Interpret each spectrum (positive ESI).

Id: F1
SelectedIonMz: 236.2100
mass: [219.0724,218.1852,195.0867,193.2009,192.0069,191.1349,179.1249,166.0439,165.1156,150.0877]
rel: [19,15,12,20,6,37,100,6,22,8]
Composition C14H26N3+; not identified further. This scan alone may not settle the call. Some main peaks are unassigned, so the spectrum may be mixed. Elutes at 0.3 min.

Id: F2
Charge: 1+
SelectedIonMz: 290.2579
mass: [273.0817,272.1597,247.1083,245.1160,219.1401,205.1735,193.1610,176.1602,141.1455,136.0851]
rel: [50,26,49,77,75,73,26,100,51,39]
Unassigned. Elutes at 0.4 min.

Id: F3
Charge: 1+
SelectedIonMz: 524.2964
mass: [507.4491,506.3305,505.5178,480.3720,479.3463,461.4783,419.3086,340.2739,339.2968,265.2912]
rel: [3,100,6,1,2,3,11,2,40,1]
Composition C24H47NO9P+; not identified further. This scan alone may not settle the call. Some main peaks are unassigned, so the spectrum may be mixed. Elutes at 0.9 min.

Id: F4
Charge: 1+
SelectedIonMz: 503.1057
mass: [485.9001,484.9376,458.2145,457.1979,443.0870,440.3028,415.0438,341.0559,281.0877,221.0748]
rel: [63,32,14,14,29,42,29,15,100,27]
Mass differences fit C2H4O2 to 443.0870, C6H10O5 to 341.0559. Elutes at 1.5 min.

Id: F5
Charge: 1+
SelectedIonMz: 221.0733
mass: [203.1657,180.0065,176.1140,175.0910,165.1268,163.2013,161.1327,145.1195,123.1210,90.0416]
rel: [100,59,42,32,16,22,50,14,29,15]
Unassigned. Elutes at 2.4 min.

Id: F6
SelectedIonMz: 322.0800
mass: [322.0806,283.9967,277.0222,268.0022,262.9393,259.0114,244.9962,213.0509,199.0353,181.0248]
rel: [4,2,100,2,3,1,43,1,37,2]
Mass differences fit C2H7N to 277.0222. Ranked ion formulas (unconfirmed): C8H22NO8P2+ (85% of fragment height). Elutes at 2.7 min.

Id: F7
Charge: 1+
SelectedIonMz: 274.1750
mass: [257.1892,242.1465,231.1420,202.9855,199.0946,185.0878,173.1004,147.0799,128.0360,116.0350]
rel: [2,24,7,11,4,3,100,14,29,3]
Ion formula probably C12H24N3O4+. This scan alone may not settle the call. Some main peaks are unassigned, so the spectrum may be mixed. Elutes at 3.7 min.

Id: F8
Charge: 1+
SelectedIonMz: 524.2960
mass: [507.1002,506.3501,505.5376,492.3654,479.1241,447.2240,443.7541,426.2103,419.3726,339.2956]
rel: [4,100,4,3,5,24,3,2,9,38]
Composition C24H47NO9P+; not identified further. This scan alone may not settle the call. Some main peaks are unassigned, so the spectrum may be mixed. Elutes at 4.4 min.

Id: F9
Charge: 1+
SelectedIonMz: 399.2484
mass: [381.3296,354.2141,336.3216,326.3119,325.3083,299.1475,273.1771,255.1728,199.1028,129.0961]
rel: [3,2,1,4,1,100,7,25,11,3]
Composition C18H40O7P+; not identified further. This scan alone may not settle the call. Some main peaks are unassigned, so the spectrum may be mixed. Elutes at 4.4 min.

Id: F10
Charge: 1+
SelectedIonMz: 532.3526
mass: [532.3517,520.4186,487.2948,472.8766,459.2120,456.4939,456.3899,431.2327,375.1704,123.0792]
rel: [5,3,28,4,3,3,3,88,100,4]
Mass differences fit C2H7N to 487.2948. Ranked ion formulas (unconfirmed): C31H51NO4P+ (69% of fragment height). Elutes at 4.7 min.

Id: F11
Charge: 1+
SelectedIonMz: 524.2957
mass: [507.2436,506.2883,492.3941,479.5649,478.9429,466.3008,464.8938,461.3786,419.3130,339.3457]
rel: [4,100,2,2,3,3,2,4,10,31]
A weak lead: LPS 18:1, C24H46NO9P, [M+H]+. This scan alone may not settle the call. Elutes at 5.4 min.

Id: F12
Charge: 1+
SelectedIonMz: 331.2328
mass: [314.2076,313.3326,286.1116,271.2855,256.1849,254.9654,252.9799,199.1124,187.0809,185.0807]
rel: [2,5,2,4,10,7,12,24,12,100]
Ranked ion formulas (unconfirmed): C15H31N4O4+ (41% of fragment height). Elutes at 5.7 min.

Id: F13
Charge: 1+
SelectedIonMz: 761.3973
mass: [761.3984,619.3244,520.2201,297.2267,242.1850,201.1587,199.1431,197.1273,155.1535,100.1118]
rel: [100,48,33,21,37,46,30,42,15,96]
Low-mass fragments fit 155.1535 C9H19N2+, 100.1118 C6H14N+. Elutes at 8.4 min.

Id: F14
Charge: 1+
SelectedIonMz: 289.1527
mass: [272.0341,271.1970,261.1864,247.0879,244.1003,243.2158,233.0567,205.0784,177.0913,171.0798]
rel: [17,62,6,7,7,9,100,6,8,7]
Ion formula probably C12H27NaO4P+. This scan alone may not settle the call. Some main peaks are unassigned, so the spectrum may be mixed. Elutes at 10.9 min.

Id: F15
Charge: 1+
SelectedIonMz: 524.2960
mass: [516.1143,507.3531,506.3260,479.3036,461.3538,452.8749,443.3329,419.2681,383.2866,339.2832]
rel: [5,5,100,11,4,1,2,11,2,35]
Composition C24H47NO9P+; not identified further. This scan alone may not settle the call. Some main peaks are unassigned, so the spectrum may be mixed. Elutes at 11.7 min.

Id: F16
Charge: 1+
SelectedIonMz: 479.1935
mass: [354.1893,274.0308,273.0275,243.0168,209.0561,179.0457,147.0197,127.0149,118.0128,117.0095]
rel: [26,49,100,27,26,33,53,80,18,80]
Ion formula probably C21H37O8P2+. This scan alone may not settle the call. Elutes at 13.4 min.

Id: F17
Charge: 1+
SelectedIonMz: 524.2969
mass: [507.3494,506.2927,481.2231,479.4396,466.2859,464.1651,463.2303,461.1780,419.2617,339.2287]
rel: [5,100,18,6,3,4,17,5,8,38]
Composition C24H47NO9P+; not identified further. This scan alone may not settle the call. Elutes at 14.3 min.

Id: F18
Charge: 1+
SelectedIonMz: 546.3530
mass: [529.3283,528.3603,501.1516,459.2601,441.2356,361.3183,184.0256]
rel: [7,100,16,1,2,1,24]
Composition C28H53NO7P+; not identified further. This scan alone may not settle the call. Some main peaks are unassigned, so the spectrum may be mixed. Elutes at 15.2 min.

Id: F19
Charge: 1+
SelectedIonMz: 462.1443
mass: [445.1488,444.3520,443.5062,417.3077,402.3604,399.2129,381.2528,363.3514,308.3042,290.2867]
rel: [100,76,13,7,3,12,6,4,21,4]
Reads as siloxane background ion. This scan alone may not settle the call. Elutes at 15.7 min.

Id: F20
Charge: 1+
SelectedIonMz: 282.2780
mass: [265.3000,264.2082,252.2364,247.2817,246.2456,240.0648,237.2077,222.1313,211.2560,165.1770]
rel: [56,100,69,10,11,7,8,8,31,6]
Ion formula probably C18H36NO+. Some main peaks are unassigned, so the spectrum may be mixed. Elutes at 17.3 min.

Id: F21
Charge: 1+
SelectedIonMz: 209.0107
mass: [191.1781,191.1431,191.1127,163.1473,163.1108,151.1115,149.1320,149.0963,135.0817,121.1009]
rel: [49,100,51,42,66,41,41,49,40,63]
No annotation. Elutes at 18.2 min.

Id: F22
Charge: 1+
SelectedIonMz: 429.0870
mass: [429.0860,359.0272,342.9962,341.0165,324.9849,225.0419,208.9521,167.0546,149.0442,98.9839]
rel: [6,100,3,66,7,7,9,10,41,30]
Reads as siloxane background ion. Elutes at 18.4 min.

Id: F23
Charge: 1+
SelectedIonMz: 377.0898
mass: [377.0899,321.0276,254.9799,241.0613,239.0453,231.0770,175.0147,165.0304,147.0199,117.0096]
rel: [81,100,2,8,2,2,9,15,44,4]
Likely calcium adduct ion: CaC17H21O7+. Elutes at 18.7 min.

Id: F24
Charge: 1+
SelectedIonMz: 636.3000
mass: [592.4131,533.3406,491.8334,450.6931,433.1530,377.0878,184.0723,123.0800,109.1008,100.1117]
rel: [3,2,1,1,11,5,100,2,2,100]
Low-mass fragments fit 100.1117 C6H14N+. Ranked ion formulas (unconfirmed): C29H50NO12S+ (77% of fragment height). Elutes at 19.1 min.

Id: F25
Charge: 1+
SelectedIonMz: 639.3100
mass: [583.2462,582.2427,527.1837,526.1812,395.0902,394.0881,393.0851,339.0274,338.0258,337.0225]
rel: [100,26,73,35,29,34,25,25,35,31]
Mass differences fit C4H8 to 583.2462. Elutes at 19.2 min.

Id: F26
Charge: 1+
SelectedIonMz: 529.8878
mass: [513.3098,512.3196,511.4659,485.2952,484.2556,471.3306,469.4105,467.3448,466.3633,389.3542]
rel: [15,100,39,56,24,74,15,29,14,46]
Reads as inorganic or metal-containing ion. This scan alone may not settle the call. Elutes at 19.4 min.

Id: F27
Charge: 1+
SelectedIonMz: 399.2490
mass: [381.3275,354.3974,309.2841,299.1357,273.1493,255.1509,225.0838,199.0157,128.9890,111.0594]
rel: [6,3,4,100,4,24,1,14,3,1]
Composition C18H40O7P+; not identified further. This scan alone may not settle the call. Some main peaks are unassigned, so the spectrum may be mixed. Elutes at 21.0 min.

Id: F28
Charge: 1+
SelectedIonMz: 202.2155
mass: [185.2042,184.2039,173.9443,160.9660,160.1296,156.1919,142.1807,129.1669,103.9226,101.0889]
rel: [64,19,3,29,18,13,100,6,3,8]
Ion formula probably C12H28NO+. Some main peaks are unassigned, so the spectrum may be mixed. Elutes at 21.1 min.

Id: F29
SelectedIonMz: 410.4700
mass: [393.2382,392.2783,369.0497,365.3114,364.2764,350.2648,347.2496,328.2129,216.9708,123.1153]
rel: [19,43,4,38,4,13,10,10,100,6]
Ion formula probably C28H60N+. Some main peaks are unassigned, so the spectrum may be mixed. Elutes at 23.1 min.

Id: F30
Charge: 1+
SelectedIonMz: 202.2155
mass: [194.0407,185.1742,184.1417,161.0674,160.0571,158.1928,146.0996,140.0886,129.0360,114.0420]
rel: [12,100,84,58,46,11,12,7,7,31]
Ion formula probably C12H28NO+. Some main peaks are unassigned, so the spectrum may be mixed. Elutes at 23.4 min.

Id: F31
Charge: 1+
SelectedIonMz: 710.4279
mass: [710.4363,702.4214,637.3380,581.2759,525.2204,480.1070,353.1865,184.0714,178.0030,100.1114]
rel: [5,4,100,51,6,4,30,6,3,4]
Ranked ion formulas (unconfirmed): C38H66NO7P2+ (74% of fragment height). Elutes at 23.6 min.

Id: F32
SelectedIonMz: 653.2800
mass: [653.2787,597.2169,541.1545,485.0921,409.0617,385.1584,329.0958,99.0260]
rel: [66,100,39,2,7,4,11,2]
Mass differences fit C4H8 to 597.2169. Ranked ion formulas (unconfirmed): C29H49O14S+ (93% of fragment height). Elutes at 24.0 min.

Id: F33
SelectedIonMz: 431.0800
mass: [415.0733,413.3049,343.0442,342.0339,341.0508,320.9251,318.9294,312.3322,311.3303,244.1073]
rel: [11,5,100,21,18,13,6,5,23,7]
Ranked ion formulas (unconfirmed): C17H19O13+ (45% of fragment height). The first would be C17H18O13 as [M+H]+. Elutes at 24.3 min.

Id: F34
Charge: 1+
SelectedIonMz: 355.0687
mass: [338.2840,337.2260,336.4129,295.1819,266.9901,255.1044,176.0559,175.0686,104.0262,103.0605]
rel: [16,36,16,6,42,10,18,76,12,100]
Reads as siloxane background ion. This scan alone may not settle the call. Elutes at 25.1 min.

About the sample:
Source: Mus musculus
Acquired on: LTQ Orbitrap Velos
Study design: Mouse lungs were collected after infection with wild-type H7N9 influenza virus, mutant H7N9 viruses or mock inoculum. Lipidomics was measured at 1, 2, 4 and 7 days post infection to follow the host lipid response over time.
Sample: time: 1 days; material: lung; method: lipidomics LC-MS/MS positive mode, LTQ Orbitrap Velos
Dataset: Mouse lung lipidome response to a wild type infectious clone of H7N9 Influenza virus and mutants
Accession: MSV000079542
